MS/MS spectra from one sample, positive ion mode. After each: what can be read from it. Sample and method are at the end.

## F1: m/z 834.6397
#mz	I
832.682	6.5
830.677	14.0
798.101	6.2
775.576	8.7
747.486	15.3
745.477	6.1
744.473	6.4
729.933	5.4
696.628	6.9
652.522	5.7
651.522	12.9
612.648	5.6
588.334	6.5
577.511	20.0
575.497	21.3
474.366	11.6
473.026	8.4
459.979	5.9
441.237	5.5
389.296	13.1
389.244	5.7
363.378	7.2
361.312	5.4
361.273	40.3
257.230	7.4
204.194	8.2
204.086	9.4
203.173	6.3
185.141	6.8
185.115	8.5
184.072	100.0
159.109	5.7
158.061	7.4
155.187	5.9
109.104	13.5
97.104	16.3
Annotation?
Tentative composition C49H89NO7P+. A better scan would help confirm this. RT = 8.0 min.
Fragment ions: 158.061 = C10H8NO+ | 185.115 = C10H17O3+ | 204.194 = C11H26NO2+ | 361.273 = C23H37O3+ | 361.312 = C24H41O2+ | 474.366 = C26H53NO4P+ | 612.648 = C43H82N+ | 652.522 = C35H75NO7P+ loss of C14H14 | 696.628 = C46H82NO3+ loss of C3H7O4P

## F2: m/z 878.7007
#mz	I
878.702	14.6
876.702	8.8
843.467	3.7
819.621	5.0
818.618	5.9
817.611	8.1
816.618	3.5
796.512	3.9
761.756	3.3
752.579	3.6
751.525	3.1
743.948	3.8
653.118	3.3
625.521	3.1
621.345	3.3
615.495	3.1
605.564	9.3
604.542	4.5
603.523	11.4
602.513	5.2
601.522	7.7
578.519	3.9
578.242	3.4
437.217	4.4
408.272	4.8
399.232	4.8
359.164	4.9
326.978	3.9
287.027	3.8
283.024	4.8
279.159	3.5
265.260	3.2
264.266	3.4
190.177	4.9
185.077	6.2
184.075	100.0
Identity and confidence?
Tentatively the lipid PC O-44:5 (C52H96NO7P, [M+H]+). RT = 8.1 min.
Fragment ions: 601.522 = C39H69O4+ | 602.513 = C38H68NO4+ | 604.542 = C35H75NO4P+ | 819.621 = C49H88O7P+ loss of C3H9N | 878.702 = precursor

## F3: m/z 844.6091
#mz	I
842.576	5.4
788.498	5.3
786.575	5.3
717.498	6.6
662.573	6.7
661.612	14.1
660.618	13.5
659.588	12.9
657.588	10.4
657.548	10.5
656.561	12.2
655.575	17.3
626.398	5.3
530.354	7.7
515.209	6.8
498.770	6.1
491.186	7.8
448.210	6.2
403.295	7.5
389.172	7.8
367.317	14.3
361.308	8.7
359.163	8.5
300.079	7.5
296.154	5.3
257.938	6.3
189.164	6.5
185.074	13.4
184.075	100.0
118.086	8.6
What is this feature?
Tentatively the lipid PS 40:2 (C46H86NO10P, [M+H]+). A better scan would help confirm this. RT = 8.1 min.
Fragment ions: 118.086 = C5H12NO2+ | 189.164 = C14H21+ | 361.308 = C24H41O2+ | 367.317 = C23H43O3+ | 626.398 = C30H61NO10P+ | 655.575 = C40H80O4P+ loss of C6H7NO6 | 656.561 = C42H74NO4+ loss of C4H13O6P | 657.548 = C42H73O5+ loss of C4H14NO5P | 661.612 = C43H81O4+ loss of C3H6NO6P

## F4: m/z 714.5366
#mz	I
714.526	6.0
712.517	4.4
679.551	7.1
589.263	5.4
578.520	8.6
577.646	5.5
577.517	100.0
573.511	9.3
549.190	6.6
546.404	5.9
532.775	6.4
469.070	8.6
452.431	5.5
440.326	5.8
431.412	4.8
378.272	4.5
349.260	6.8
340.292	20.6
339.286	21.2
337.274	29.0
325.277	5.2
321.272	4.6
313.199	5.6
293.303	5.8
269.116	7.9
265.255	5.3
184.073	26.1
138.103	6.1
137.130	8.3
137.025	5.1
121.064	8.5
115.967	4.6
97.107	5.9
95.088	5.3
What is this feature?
Tentative composition C40H77NO7P+. A better scan would help confirm this. RT = 8.2 min.
Fragment ions: 121.064 = C8H9O+ | 337.274 = C21H37O3+ | 339.286 = C21H39O3+ | 378.272 = C19H41NO4P+ | 440.326 = C25H47NO3P+ | 577.517 = C37H69O4+ loss of C3H8NO3P

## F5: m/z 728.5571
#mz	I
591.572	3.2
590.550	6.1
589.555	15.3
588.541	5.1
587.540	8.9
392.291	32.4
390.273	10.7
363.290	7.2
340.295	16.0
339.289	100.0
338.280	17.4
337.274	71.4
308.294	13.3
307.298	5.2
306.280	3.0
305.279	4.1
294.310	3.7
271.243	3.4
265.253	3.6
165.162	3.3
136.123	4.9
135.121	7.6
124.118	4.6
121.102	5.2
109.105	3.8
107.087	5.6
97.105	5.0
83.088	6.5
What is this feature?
Likely the lipid PE O-36:3 (C41H78NO7P, [M+H]+). A better scan would help confirm this. RT = 8.2 min.
Fragment ions: 307.298 = C21H39O+ | 308.294 = C20H38NO+ | 337.274 = C21H37O3+ | 339.289 = C21H39O3+ | 363.290 = C23H39O3+ | 390.273 = C20H41NO4P+ | 587.540 = C39H71O3+ loss of C2H8NO4P | 588.541 = C35H75NO3P+ loss of C6H4O4 | 589.555 = C39H73O3+ loss of C2H6NO4P | 590.550 = C38H72NO3+ loss of C3H7O4P

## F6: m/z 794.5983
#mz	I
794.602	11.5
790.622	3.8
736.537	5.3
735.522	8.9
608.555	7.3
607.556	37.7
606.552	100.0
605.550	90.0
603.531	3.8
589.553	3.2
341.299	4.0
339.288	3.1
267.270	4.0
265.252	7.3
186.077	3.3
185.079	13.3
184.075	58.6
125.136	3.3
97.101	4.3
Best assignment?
Tentatively the lipid PC O-38:5 (C46H84NO7P, [M+H]+). A better scan would help confirm this. RT = 8.2 min.
Fragment ions: 97.101 = C7H13+ | 265.252 = C18H33O+ | 267.270 = C18H35O+ | 605.550 = C39H73O4+ loss of C7H12NO3P | 606.552 = C35H77NO4P+ loss of C11H8O3 | 794.602 = precursor

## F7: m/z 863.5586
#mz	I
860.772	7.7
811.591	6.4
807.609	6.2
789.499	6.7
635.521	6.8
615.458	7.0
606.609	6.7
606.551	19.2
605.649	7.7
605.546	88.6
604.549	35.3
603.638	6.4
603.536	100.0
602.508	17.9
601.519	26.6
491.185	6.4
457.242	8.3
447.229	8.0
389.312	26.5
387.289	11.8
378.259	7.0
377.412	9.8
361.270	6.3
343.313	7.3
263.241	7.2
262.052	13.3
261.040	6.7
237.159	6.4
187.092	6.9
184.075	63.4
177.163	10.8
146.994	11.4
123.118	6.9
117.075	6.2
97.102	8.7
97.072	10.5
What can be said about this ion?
Low-mass fragments fit 123.118 C9H15+, 97.102 C7H13+. RT = 8.3 min

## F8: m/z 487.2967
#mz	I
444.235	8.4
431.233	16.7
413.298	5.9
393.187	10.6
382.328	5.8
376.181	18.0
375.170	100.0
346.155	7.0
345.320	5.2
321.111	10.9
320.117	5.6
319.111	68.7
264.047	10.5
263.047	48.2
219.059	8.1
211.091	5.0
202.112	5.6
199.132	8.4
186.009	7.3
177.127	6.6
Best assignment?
[M+H]+ of C29H43O4P; best candidate, uncertain: CC(C)(C)c1cc2c(c(C(C)(C)C)c1)OP(=O)(O)Oc1c(cc(C(C)(C)C)cc1C(C)(C)C)C2. Likely class: Organic phosphoric acids and derivatives. RT = 8.3 min.
Ranked candidates for C29H43O4P [M+H]+: CC(C)(C)c1cc2c(c(C(C)(C)C)c1)OP(=O)(O)Oc1c(cc(C(C)(C)C)cc1C(C)(C)C)C2 (0.51) | CC(C)(C)c1ccc2c(C(C)(C)C)c1Cc1c(C(C)(C)C)ccc(c1C(C)(C)C)OP(=O)(O)O2 (0.04) | COP1(=O)Oc2c(cc(C(C)(C)C)cc2C(C)(C)C)-c2cc(C(C)(C)C)cc(C(C)(C)C)c2O1 (0.04) | CC(C)(C)c1cc2c(c(C(C)(C)C)c1)Cc1c(cc(C(C)(C)C)cc1C(C)(C)C)OP(=O)(O)O2 (0.04) | other (0.37)
Fragment ions: 177.127 = C12H17O+ | 319.111 = C17H20O4P+ loss of C12H24 | 375.170 = C21H28O4P+ loss of C8H16 | 431.233 = C25H36O4P+ loss of C4H8

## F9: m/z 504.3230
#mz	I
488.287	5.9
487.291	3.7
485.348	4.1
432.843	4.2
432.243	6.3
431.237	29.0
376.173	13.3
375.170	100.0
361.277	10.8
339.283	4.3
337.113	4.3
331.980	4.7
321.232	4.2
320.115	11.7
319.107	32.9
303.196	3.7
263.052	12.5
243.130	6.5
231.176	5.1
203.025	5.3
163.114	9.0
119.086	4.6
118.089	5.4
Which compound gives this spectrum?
Tentative composition C29H47NO4P+. RT = 8.3 min.
Ranked candidates for C29H43O4P [M+NH4]+: CC(C)(C)c1cc2c(c(C(C)(C)C)c1)OP(=O)(O)Oc1c(cc(C(C)(C)C)cc1C(C)(C)C)C2 (0.45) | other (0.55)
Fragment ions: 119.086 = C9H11+ | 319.107 = C17H20O4P+ loss of C12H27N | 375.170 = C21H28O4P+ loss of C8H19N | 431.237 = C25H36O4P+ loss of C4H11N | 488.287 = C28H43NO4P+ loss of CH4

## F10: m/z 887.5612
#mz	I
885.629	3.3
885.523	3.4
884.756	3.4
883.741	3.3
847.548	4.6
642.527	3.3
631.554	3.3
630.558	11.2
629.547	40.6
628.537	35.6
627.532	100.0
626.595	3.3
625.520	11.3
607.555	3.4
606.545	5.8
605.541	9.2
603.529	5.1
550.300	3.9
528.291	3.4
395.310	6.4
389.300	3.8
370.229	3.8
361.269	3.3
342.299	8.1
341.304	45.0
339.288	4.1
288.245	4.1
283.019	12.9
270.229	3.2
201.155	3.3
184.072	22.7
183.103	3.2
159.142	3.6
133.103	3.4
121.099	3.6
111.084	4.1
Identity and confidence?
Tentatively the lipid PI 38:4 (C47H83O13P, [M+H]+). RT = 8.4 min.
Fragment ions: 283.019 = C8H12O9P+ | 339.288 = C21H39O3+ | 341.304 = C21H41O3+ | 627.532 = C41H71O4+ | 629.547 = C41H73O4+

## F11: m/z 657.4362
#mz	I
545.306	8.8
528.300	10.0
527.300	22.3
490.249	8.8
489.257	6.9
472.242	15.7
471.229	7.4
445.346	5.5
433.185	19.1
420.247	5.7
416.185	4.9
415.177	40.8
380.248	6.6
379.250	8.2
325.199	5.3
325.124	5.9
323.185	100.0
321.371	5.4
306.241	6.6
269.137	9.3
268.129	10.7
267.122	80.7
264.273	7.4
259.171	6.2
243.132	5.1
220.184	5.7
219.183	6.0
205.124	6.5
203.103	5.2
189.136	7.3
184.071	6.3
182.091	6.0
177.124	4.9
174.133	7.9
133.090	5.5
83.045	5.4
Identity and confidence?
[M+H]+ of C39H60O8; best candidate, uncertain: CC(C)(C)c1cc(CCC(=O)OCC(CO)(CO)COC(=O)CCc2cc(C(C)(C)C)c(O)c(C(C)(C)C)c2)cc(C(C)(C)C)c1O. Likely class: Benzene and substituted derivatives. A better scan would help confirm this. RT = 8.5 min.
Ranked candidates for C39H60O8 [M+H]+: CC(C)(C)c1cc(CCC(=O)OCC(CO)(CO)COC(=O)CCc2cc(C(C)(C)C)c(O)c(C(C)(C)C)c2)cc(C(C)(C)C)c1O (0.59) | CC(C)(C)c1cc(CCC(=O)OCC(C)(COC(=O)CCc2cc(C(C)(C)C)c(O)c(C(C)(C)C)c2)C(O)O)cc(C(C)(C)C)c1O (0.05) | other (0.36)
Fragment ions: 205.124 = C13H17O2+ | 267.122 = C14H19O5+ | 269.137 = C14H21O5+ | 323.185 = C18H27O5+ | 325.199 = C18H29O5+ | 379.250 = C22H35O5+ | 415.177 = C23H27O7+ | 433.185 = C23H29O8+ | 445.346 = C32H45O+ | 527.300 = C31H43O7+ loss of C8H18O | 545.306 = C31H45O8+ loss of C8H16

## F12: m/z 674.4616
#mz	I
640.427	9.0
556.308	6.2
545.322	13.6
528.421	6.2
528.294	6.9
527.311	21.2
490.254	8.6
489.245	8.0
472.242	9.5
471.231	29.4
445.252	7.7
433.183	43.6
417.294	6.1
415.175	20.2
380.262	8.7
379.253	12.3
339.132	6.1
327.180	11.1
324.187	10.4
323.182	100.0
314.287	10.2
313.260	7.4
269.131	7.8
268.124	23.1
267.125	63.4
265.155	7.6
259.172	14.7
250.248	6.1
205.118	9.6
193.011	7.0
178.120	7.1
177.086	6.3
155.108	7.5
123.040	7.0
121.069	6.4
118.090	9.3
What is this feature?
Composition C39H64NO8+; not identified further. Likely class: Benzene and substituted derivatives. A better scan would help confirm this. RT = 8.5 min.
Fragment ions: 193.011 = C9H5O5+ | 327.180 = C17H27O6+ | 380.262 = C18H38NO7+ | 433.183 = C23H29O8+ | 489.245 = C27H37O8+ loss of C12H27N

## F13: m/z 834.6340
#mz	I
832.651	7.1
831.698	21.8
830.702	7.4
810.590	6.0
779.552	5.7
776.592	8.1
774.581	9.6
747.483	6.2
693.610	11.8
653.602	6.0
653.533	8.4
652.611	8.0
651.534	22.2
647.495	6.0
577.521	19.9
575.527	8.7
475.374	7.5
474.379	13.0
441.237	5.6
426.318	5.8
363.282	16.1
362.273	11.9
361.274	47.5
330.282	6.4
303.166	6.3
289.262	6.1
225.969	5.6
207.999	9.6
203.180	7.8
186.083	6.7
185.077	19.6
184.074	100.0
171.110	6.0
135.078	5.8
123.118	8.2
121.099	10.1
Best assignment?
Tentative composition C49H89NO7P+. A better scan would help confirm this. RT = 8.5 min.
Fragment ions: 123.118 = C9H15+ | 203.180 = C15H23+ | 207.999 = C5H7NO6P+ | 361.274 = C23H37O3+ | 475.374 = C30H51O4+ | 577.521 = C37H69O4+ | 647.495 = C36H72O7P+ loss of C13H17N | 774.581 = C46H81NO6P+ loss of C3H8O | 776.592 = C46H83NO6P+ loss of C3H6O

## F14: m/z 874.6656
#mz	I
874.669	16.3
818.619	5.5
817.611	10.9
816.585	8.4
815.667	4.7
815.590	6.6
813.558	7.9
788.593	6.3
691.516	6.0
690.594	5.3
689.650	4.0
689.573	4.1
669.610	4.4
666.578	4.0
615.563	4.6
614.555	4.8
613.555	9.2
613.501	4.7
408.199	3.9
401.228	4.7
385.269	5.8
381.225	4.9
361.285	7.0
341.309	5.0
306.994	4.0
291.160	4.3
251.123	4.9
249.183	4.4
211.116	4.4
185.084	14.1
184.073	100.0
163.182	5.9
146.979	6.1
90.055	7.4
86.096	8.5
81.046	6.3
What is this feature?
Likely the lipid PC O-44:7 (C52H92NO7P, [M+H]+). RT = 8.7 min.
Fragment ions: 86.096 = C5H12N+ | 90.055 = C3H8NO2+ | 249.183 = C16H25O2+ | 361.285 = C20H42O3P+ | 385.269 = C18H42O6P+ | 613.555 = C41H73O3+ | 788.593 = C47H83NO6P+ loss of C5H10O | 815.590 = C49H84O7P+ loss of C3H9N | 816.585 = C48H83NO7P+ loss of C4H10 | 817.611 = C49H86O7P+ loss of C3H7N | 874.669 = precursor

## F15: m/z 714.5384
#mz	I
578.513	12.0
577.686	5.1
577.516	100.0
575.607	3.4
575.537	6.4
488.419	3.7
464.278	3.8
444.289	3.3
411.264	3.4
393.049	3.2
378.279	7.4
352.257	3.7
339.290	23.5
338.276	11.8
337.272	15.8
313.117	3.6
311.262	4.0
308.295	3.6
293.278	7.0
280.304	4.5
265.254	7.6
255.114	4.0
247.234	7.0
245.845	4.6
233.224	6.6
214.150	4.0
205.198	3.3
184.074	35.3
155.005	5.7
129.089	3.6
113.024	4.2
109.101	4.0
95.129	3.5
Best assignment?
Tentative composition C40H77NO7P+. A better scan would help confirm this. RT = 8.7 min.
Ranked candidates for C40H78NO8P [M+H-H2O]+: PE-NMe(16:0/18:1(9Z)), CCCCCCCCC=CCCCCCCCC(=O)OC(COC(=O)CCCCCCCCCCCCCCC)COP(=O)(O)OCCNC (0.06) | PE-NMe(16:0/18:1(11Z)), CCCCCCC=CCCCCCCCCCC(=O)OC(COC(=O)CCCCCCCCCCCCCCC)COP(=O)(O)OCCNC (0.05) | other (0.89)
Fragment ions: 113.024 = C5H5O3+ | 233.224 = C17H29+ | 265.254 = C18H33O+ | 337.272 = C21H37O3+ | 339.290 = C21H39O3+ | 575.537 = C38H71O3+ loss of C2H6NO4P | 577.516 = C37H69O4+ loss of C3H8NO3P | 578.513 = C36H68NO4+ loss of C4H9O3P

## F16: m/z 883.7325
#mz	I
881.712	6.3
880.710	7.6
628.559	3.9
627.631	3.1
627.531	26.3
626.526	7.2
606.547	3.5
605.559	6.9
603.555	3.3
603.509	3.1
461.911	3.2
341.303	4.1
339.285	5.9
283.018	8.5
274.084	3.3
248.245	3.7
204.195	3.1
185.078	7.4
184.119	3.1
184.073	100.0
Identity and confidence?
Tentatively the lipid PC O-44:3 (C52H100NO7P, [M+H]+). What was isolated is the M+1 isotope of that ion. RT = 8.8 min

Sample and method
Organism: Homo sapiens
Mass spectrometer: maXis
Sample: blank or medium control
Clinical group: cystic fibrosis
Extract: ethyl acetate and methanol
Material: sputum
Method: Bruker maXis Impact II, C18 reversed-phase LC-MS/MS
Dataset: Longitudinal CF Sputum Samples
